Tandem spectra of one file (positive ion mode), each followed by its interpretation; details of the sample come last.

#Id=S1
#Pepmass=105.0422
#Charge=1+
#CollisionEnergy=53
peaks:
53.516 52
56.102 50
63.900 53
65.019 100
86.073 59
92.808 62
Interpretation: The ion is C4H6N2Na+. This ion alone may not settle the call. Some main peaks are unassigned, so the spectrum may be mixed. RT 11.9 min.

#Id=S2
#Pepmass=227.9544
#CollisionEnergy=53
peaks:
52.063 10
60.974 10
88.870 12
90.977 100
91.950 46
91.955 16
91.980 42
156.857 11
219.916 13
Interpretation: Likely inorganic or metal-containing ion. (p = 0.80). RT 11.9 min.

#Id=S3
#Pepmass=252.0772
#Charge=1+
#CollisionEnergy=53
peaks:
127.033 14 C5H7N2S+
145.087 7
149.015 17 C5H6N2NaS+
165.010 45 C5H6N2NaOS+
170.075 7 C7H12N3S+
178.042 87 C6H9N3NaS+
192.057 8 C7H11N3NaS+
208.088 20 C8H15N3NaS+
252.078 100 C9H15N3NaO2S+ precursor
Interpretation: Tentatively Ergothioneine, C[N+](C)(C)C(Cc1cnc([S-])[nH]1)C(=O)O (C9H15N3O2S, [M+Na]+). Class: Carboxylic acids and derivatives. (p = 0.51). RT 11.9 min.
Chance of each structure for C9H15N3O2S [M+Na]+: Ergothioneine, C[N+](C)(C)C(Cc1cnc([S-])[nH]1)C(=O)O 51%; none of these 49%

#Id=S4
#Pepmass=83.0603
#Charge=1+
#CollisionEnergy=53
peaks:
56.050 100 C3H6N+
Interpretation: Ion C4H7N2+, likely [M+H]+ of C4H6N2; structure open. (p = 0.77). RT 12.0 min.
Chance of each structure for C4H6N2 [M+H]+: Fomepizole, Cc1cn[nH]c1 40%; 1-Methylimidazole, Cn1ccnc1 12%; 4-methylimidazole, Cc1cnc[nH]1 8%; none of these 40%

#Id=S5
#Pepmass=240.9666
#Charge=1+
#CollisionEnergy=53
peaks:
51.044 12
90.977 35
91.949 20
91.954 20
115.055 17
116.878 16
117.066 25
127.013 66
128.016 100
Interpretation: Reads as salt cluster ion (C4H3O4F3Na3+). This scan alone may not settle the call. (p = 0.95). RT 12.0 min.

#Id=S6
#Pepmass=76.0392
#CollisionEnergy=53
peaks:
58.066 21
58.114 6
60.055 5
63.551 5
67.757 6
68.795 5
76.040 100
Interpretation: The ion is C2H6NO2+. This scan alone may not settle the call. RT 12.0 min.

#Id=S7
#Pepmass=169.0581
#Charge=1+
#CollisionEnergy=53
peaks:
56.050 18 C3H6N+
84.045 100 C4H6NO+
130.050 41 C5H8NO3+
Interpretation: Ion C5H10N2NaO3+, likely [M+Na]+ of C5H10N2O3; structure open. (p = 0.79). RT 12.0 min.
Chance of each structure for C5H10N2O3 [M+Na]+: Glutamine, NC(=O)CCC(N)C(=O)O 19%; none of these 81%

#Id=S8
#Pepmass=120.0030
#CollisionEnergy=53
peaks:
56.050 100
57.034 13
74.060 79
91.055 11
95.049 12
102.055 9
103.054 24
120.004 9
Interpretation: No confident match or formula. RT 12.0 min.

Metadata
Organism: Rattus norvegicus
Instrument: Thermo Q Exactive Orbitrap
Time: 3 weeks treatment
Health: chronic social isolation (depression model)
Treatment: vehicle (saline)
Material: serum
Sample: chromatography: HILIC; SeQuant ZIC-HILIC (150 x 2.1mm,5um); group: Chronic social isolation
Dataset: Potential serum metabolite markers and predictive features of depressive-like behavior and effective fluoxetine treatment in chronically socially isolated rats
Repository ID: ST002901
